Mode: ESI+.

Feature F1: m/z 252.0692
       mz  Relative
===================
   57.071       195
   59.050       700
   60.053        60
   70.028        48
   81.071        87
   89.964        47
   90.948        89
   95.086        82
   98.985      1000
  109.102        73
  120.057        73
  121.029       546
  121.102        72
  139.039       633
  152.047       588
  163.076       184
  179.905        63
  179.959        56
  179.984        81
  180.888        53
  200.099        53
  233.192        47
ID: The ion is C12H14NO3S+. Likely class: Naphthalenes. This scan alone may not settle the call. Confidence 0.95. RT = 254 s.
Fragment ions: 57.071 = C4H9+ | 59.050 = C3H7O+ | 81.071 = C6H9+ | 89.964 = CNO2S+ | 95.086 = C7H11+ | 121.029 = C7H5O2+ | 121.102 = C9H13+ | 139.039 = C7H7O3+ | 152.047 = C8H8O3+• | 163.076 = C10H11O2+ loss of C2H3NOS

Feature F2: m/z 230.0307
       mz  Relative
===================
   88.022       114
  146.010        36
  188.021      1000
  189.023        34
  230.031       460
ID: Best ion formula, uncertain: C9H12NO2S2+. Confidence 0.53. RT = 267 s.
Chance of each structure for C9H11NO2S2 [M+H]+: CC(=O)C(C(C)=O)=C1SCC(=S)N1C (in silico): 0.13 | not listed: 0.87
Fragment ions: 88.022 = C3H6NS+ | 188.021 = C7H10NOS2+ loss of C2H2O | 230.031 = precursor

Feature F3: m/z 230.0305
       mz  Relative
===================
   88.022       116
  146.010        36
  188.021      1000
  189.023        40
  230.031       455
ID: Best ion formula, uncertain: C9H12NO2S2+. Confidence 0.53. RT = 264 s.
Chance of each structure for C9H11NO2S2 [M+H]+: CC(=O)C(C(C)=O)=C1SCC(=S)N1C (in silico): 0.13 | not listed: 0.87
Fragment ions: 88.022 = C3H6NS+ | 188.021 = C7H10NOS2+ loss of C2H2O | 230.031 = precursor

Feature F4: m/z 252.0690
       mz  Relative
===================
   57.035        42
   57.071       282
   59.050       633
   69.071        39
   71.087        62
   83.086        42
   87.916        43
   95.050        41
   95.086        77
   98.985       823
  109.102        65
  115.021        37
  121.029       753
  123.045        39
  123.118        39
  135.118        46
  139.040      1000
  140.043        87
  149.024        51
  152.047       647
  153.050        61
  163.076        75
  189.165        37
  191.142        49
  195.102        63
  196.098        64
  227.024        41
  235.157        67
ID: Best ion formula, uncertain: C12H14NO3S+. This scan alone may not settle the call. Confidence 0.89. RT = 258 s.
Fragment ions: 57.035 = C3H5O+ | 57.071 = C4H9+ | 59.050 = C3H7O+ | 83.086 = C6H11+ | 95.050 = C6H7O+ | 95.086 = C7H11+ | 121.029 = C7H5O2+ | 139.040 = C7H7O3+ | 149.024 = C8H5O3+ | 152.047 = C8H8O3+• | 163.076 = C10H11O2+ loss of C2H3NOS

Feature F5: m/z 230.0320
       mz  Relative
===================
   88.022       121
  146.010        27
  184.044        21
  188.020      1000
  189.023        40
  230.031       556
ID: Best ion formula, uncertain: C9H12NO2S2+. Confidence 0.53. RT = 254 s.
Chance of each structure for C9H11NO2S2 [M+H]+: CC(=O)C(C(C)=O)=C1SCC(=S)N1C (in silico): 0.13 | not listed: 0.87
Fragment ions: 88.022 = C3H6NS+ | 188.020 = C7H10NOS2+ loss of C2H2O | 230.031 = precursor

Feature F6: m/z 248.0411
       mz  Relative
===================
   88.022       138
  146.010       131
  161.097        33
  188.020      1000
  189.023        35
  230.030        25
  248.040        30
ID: Precursor loses C2H4O2 to 188.020. Formula candidates: C8H10NO8+ (score 0.82, explains 62%). If right, neutral C8H9NO8, [M+H]+. If C8H10NO8+: assigned ions: 188.020 C6H6NO6+, 146.010 C4H4NO5+. RT = 267 s

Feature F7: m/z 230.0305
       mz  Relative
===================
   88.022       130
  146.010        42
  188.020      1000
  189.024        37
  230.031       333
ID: Best ion formula, uncertain: C9H12NO2S2+. Confidence 0.53. RT = 263 s.
Chance of each structure for C9H11NO2S2 [M+H]+: CC(=O)C(C(C)=O)=C1SCC(=S)N1C (in silico): 0.13 | not listed: 0.87
Fragment ions: 88.022 = C3H6NS+ | 146.010 = C5H8NS2+ loss of C4H4O2 | 188.020 = C7H10NOS2+ loss of C2H2O | 230.031 = precursor

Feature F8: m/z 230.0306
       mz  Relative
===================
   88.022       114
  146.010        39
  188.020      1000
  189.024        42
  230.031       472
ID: Best ion formula, uncertain: C9H12NO2S2+. Confidence 0.53. RT = 265 s.
Chance of each structure for C9H11NO2S2 [M+H]+: CC(=O)C(C(C)=O)=C1SCC(=S)N1C (in silico): 0.13 | not listed: 0.87
Fragment ions: 88.022 = C3H6NS+ | 188.020 = C7H10NOS2+ loss of C2H2O | 230.031 = precursor

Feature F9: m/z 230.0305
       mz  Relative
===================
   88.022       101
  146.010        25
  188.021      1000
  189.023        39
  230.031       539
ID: Best ion formula, uncertain: C9H12NO2S2+. Confidence 0.53. RT = 262 s.
Chance of each structure for C9H11NO2S2 [M+H]+: CC(=O)C(C(C)=O)=C1SCC(=S)N1C (in silico): 0.13 | not listed: 0.87
Fragment ions: 88.022 = C3H6NS+ | 188.021 = C7H10NOS2+ loss of C2H2O | 230.031 = precursor

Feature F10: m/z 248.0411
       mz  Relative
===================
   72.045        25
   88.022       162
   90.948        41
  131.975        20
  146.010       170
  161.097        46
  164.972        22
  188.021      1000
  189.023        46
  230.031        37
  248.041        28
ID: Precursor loses C2H4O2 to 188.021. Formula candidates: C8H10NO8+ (score 0.85, explains 46%). If right, neutral C8H9NO8, [M+H]+. If C8H10NO8+: peaks explained: 188.021 C6H6NO6+, 146.010 C4H4NO5+. RT = 265 s

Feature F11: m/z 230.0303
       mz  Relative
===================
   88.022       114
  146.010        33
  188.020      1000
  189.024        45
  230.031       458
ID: Best ion formula, uncertain: C9H12NO2S2+. Confidence 0.53. RT = 267 s.
Chance of each structure for C9H11NO2S2 [M+H]+: CC(=O)C(C(C)=O)=C1SCC(=S)N1C (in silico): 0.13 | not listed: 0.87
Fragment ions: 88.022 = C3H6NS+ | 188.020 = C7H10NOS2+ loss of C2H2O | 230.031 = precursor

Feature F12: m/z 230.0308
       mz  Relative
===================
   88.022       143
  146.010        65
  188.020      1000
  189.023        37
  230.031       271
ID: Best ion formula, uncertain: C9H12NO2S2+. Confidence 0.53. RT = 254 s.
Chance of each structure for C9H11NO2S2 [M+H]+: CC(=O)C(C(C)=O)=C1SCC(=S)N1C (in silico): 0.13 | not listed: 0.87
Fragment ions: 88.022 = C3H6NS+ | 146.010 = C5H8NS2+ loss of C4H4O2 | 188.020 = C7H10NOS2+ loss of C2H2O | 230.031 = precursor

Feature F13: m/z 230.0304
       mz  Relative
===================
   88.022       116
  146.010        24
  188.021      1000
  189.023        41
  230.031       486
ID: Best ion formula, uncertain: C9H12NO2S2+. Confidence 0.53. RT = 266 s.
Chance of each structure for C9H11NO2S2 [M+H]+: CC(=O)C(C(C)=O)=C1SCC(=S)N1C (in silico): 0.13 | not listed: 0.87
Fragment ions: 88.022 = C3H6NS+ | 188.021 = C7H10NOS2+ loss of C2H2O | 230.031 = precursor

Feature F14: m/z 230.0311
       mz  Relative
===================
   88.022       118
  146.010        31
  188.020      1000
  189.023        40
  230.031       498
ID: Best ion formula, uncertain: C9H12NO2S2+. Confidence 0.53. RT = 268 s.
Fragment ions: 88.022 = C3H6NS+ | 188.020 = C7H10NOS2+ loss of C2H2O | 230.031 = precursor

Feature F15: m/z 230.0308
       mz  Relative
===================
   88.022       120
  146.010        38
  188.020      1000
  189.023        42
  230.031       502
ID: Best ion formula, uncertain: C9H12NO2S2+. Confidence 0.53. RT = 252 s.
Fragment ions: 88.022 = C3H6NS+ | 188.020 = C7H10NOS2+ loss of C2H2O | 230.031 = precursor

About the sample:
Source given for the study: environmental samples
Method: hydroxyl derivatization
Data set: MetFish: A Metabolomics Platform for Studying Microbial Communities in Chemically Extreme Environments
